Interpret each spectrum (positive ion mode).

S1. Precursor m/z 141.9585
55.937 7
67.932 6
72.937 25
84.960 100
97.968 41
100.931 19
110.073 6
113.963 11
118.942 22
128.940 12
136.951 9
Reads as inorganic or metal-containing ion. Confidence 0.80. Retention 12 s.

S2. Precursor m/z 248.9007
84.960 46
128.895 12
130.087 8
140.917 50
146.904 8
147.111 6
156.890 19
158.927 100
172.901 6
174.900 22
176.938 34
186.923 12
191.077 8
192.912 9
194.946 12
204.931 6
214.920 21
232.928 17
Reads as inorganic or metal-containing ion. Confidence 0.65. Retention 13 s.

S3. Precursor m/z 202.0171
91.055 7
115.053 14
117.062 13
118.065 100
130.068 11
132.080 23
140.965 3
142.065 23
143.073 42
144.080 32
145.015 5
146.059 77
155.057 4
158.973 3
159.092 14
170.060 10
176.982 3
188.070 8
Unknown. Retention 94 s.

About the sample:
Species: Acinonyx jubatus
MS platform: maXis
Material: feces
Health: healthy
Time: day 13 of diet change
Title: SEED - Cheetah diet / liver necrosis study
Tags: cheetah, liver, diet, food, fecal
MassIVE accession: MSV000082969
